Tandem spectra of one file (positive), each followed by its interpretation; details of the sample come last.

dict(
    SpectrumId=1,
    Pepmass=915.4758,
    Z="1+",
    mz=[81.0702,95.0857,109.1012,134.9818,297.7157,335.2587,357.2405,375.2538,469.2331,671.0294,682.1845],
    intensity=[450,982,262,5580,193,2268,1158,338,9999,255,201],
    label=["C6H9+","C7H11+","","CH5NaO4P+","","C21H35O3+","","","","",""]
)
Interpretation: Tentative composition C44H78NaO14P2+. This ion alone may not settle the call. Confidence 0.72. Elutes at 5.0 min.

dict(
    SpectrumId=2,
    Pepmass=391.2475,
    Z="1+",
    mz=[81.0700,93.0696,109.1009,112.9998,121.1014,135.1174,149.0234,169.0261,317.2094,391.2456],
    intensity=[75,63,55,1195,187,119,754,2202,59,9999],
    label=["","","","","","C10H15+","C8H5O3+","","","precursor"]
)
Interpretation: Tentative composition C21H36NaO5+. Confidence 0.70. Elutes at 5.0 min.

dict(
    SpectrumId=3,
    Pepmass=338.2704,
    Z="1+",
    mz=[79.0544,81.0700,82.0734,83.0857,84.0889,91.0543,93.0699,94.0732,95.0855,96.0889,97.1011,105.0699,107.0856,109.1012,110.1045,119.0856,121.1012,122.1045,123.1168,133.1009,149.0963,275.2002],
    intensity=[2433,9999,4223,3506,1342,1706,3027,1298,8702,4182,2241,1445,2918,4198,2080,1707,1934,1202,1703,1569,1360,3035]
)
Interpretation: Low-mass fragments fit 149.0963 C10H13O+, 133.1009 C10H13+, 123.1168 C9H15+, 119.0856 C9H11+, 109.1012 C8H13+, 107.0856 C8H11+, 105.0699 C8H9+, 97.1011 C7H13+, 95.0855 C7H11+, 93.0699 C7H9+, 91.0543 C7H7+, 83.0857 C6H11+, 81.0700 C6H9+, 79.0544 C6H7+. Often a marker: 91.0543 (benzyl or tropylium); isomers are possible. Elutes at 5.1 min.

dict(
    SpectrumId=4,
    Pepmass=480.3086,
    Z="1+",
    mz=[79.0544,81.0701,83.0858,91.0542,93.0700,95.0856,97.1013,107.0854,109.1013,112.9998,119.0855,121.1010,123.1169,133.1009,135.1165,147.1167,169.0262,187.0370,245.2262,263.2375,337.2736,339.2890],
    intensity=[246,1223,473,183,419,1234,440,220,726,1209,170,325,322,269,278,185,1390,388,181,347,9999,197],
    label=["","C6H9+","C6H11+","","C7H9+","C7H11+","C7H13+","","C8H13+","CH6O4P+","","","","","","","C4H10O5P+","","","","C21H37O3+",""]
)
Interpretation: Ion C23H47NO7P+, likely [M+NH4]+ of C23H43O7P; structure open. Likely class: Glycerophospholipids. Confidence 0.85. Elutes at 5.2 min.
Ranked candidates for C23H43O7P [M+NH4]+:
CCCCCC=CCC=CCCCCCCCC(=O)OCC(O)COP(=O)(O)OCC 0.14
CCCCCC=CCC=CCCCCCCCC(=O)OCC(O)COP(=O)(OC)OC (in silico) 0.06
CCCCCCC=CCC=CCCCCCCCC(=O)OCC(O)COP(=O)(O)OC (in silico) 0.04
other 0.76

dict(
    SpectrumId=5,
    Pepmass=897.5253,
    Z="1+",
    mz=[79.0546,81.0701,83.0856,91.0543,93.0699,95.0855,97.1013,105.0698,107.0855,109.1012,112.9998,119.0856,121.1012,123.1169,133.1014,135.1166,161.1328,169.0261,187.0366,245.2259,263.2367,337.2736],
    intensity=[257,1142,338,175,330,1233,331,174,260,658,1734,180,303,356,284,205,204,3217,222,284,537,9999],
    label=["","C6H9+","","","","C7H11+","","","","C8H13+","CH6O4P+","","","","","","","C4H10O5P+","","","C18H31O+","C21H37O3+"]
)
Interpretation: Ion C44H83O14P2+, likely [2M+H]+ of C22H41O7P; structure open. This ion alone may not settle the call. Confidence 0.83. Elutes at 5.2 min.

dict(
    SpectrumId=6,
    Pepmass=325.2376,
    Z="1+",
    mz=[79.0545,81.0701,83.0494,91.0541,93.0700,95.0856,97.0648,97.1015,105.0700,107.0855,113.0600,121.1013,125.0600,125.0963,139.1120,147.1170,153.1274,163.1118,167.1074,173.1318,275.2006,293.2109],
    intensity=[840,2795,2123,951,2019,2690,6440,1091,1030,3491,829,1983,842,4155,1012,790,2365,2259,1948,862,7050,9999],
    label=["C6H7+","C6H9+","C5H7O+","C7H7+","C7H9+","C7H11+","C6H9O+","C7H13+","C8H9+","C8H11+","C6H9O2+","","C7H9O2+","C8H13O+","C9H15O+","C11H15+","C10H17O+","C11H15O+","C10H15O2+","C13H17+","C18H27O2+ loss of CH6O2","C18H29O3+ loss of CH4O"]
)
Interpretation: A weak lead: FA 18:3;O2 methyl ester, C19H32O4, [M+H]+. Confidence 0.50. Elutes at 5.3 min.

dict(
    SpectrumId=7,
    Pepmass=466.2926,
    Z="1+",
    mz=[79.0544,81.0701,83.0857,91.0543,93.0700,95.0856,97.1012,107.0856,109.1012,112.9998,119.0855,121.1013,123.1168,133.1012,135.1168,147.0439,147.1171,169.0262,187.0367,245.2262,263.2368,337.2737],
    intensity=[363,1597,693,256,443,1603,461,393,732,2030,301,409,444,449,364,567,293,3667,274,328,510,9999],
    label=["","C6H9+","C6H11+","","C7H9+","C7H11+","C7H13+","","C8H13+","CH6O4P+","","","C9H15+","C10H13+","","C9H7O2+","","C4H10O5P+","","","C18H31O+","C21H37O3+"]
)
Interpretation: [M+NH4]+ of C22H41O7P; a weak lead is CCCCCC=CCC=CCCCCCCCC(=O)OCC(O)COP(=O)(O)OC or something close to it. Likely class: Glycerophospholipids. Confidence 0.52. Elutes at 5.3 min.
Ranked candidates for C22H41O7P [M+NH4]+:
CCCCCC=CCC=CCCCCCCCC(=O)OCC(O)COP(=O)(O)OC 0.52
CCCCCC=CCC=CCCCCCCCC(=O)OC(CO)COP(=O)(O)OC (in silico) 0.04
other 0.44

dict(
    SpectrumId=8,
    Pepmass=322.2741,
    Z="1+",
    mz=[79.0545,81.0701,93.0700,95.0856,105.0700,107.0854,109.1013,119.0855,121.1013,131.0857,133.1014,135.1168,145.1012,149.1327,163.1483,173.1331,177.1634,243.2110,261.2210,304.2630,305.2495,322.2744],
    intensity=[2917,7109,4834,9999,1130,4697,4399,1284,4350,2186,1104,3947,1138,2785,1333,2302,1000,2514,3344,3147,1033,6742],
    label=["C6H7+","C6H9+","C7H9+","C7H11+","C8H9+","C8H11+","C8H13+","C9H11+","","C10H11+","C10H13+","C10H15+","C11H13+","C11H17+","C12H19+","C13H17+","C13H21+","C18H27+ loss of C2H9NO2","C18H29O+ loss of C2H7NO","C20H34NO+ loss of H2O","","precursor"]
)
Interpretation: A weak lead: NAE 18:3, C20H35NO2, [M+H]+. Confidence 0.57. Elutes at 5.3 min.

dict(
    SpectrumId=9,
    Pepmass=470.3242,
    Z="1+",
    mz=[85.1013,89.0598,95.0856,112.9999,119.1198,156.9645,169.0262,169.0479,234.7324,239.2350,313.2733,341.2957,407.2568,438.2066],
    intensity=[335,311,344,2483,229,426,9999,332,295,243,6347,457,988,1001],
    label=["","","","CH6O4P+","","","C4H10O5P+","","","","C19H37O3+","","C20H40O6P+ loss of C2H9NO",""]
)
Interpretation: Ion C22H49NO7P+, likely [M+NH4]+ of C22H45O7P; structure open. Likely class: Glycerophospholipids. Confidence 0.74. Elutes at 5.4 min.
Ranked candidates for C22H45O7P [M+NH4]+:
CCCCCCCCCCCCCCCC(=O)OCC(O)COP(=O)(OC)OCC (in silico) 0.15
CCCCCCCCCCCCCCCCCC(=O)OCC(O)COP(=O)(O)OC 0.06
other 0.79

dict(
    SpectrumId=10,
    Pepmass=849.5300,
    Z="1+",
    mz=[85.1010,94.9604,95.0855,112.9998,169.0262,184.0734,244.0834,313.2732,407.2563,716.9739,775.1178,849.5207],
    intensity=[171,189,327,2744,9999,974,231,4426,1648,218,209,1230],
    label=["","","","CH6O4P+","C4H10O5P+","","","C19H37O3+","C20H40O6P+","","","precursor"]
)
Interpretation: Tentative composition C40H83O14P2+. Confidence 0.67. Elutes at 5.4 min.
Ranked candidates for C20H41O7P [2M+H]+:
CCCCCCCCCCCCCCCC(=O)OCC(O)COP(=O)(O)OC 0.30
other 0.70

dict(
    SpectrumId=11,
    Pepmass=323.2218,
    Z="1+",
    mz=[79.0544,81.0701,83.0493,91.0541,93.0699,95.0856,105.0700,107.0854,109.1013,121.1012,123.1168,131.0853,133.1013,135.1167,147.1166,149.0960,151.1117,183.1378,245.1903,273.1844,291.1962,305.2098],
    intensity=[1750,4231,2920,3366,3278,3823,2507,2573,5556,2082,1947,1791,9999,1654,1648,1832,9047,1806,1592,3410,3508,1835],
    label=["C6H7+","C6H9+","C5H7O+","C7H7+","C7H9+","C7H11+","C8H9+","C8H11+","C8H13+","","C9H15+","C10H11+","C10H13+","C10H15+","C11H15+","C10H13O+","C10H15O+","C11H19O2+","C17H25O+ loss of C2H6O3","C18H25O2+ loss of CH6O2","C18H27O3+ loss of CH4O",""]
)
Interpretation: A weak lead: FA 18:4;O2 methyl ester, C19H30O4, [M+H]+. Confidence 0.51. Elutes at 5.4 min.

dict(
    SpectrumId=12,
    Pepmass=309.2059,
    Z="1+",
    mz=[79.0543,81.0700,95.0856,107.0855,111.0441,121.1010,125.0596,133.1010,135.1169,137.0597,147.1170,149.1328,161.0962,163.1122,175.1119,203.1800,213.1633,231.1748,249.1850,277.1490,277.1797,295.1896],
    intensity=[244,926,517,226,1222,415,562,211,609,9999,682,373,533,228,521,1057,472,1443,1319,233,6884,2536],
    label=["","C6H9+","C7H11+","","C6H7O2+","","C7H9O2+","","C10H15+","C8H9O2+","C11H15+","","C11H13O+","","C12H15O+","C15H23+","C16H21+ loss of C2H8O4","C16H23O+ loss of C2H6O3","C16H25O2+ loss of C2H4O2","","C17H25O3+ loss of CH4O","C17H27O4+ loss of CH2"]
)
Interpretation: Ion C18H29O4+, likely [M+H]+ of C18H28O4; structure open. Confidence 0.80. Elutes at 5.4 min.

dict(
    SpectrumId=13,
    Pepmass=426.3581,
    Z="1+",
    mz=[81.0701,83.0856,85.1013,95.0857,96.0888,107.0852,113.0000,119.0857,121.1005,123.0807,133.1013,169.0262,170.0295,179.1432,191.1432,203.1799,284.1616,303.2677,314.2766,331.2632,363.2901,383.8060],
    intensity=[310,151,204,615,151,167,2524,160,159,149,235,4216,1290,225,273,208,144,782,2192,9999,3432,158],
    label=["","","","C7H11+","","","","","","","","","","","","","","","","C22H35O2+ loss of C3H13NO2","C23H39O3+ loss of C2H9NO",""]
)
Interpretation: Tentative composition C25H48NO4+. Confidence 0.80. Elutes at 5.4 min.

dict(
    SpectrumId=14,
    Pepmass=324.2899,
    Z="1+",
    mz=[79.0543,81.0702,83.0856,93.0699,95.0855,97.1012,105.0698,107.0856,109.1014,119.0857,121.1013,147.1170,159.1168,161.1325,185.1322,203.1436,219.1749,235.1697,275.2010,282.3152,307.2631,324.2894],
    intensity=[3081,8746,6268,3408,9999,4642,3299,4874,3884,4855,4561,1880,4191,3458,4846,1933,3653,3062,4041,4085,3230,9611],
    label=["C6H7+","C6H9+","C6H11+","C7H9+","C7H11+","C7H13+","C8H9+","C8H11+","C8H13+","C9H11+","","C11H15+","C12H15+","C12H17+","","","","","","","C20H35O2+ loss of NH3","precursor"]
)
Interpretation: A weak lead: NAE 18:2, C20H37NO2, [M+H]+. This scan alone may not settle the call. Confidence 0.67. Elutes at 5.4 min.

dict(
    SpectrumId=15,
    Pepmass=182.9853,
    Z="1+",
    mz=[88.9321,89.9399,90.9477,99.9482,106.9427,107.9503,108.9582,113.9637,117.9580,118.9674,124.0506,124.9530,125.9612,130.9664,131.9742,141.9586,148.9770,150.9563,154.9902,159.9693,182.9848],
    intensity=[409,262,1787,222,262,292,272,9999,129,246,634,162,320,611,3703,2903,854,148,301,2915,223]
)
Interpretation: Reads as inorganic or metal-containing ion. Confidence 0.80. Elutes at 5.4 min.

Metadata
Source: Cucumis melo
Instrument: q-exactive
Material: stem
Time: 45 days plant
Treatment: untreated seeds (control)
Study: Bacterized plants 2 - control and 3610
Tags: Bacillus, melon
Repository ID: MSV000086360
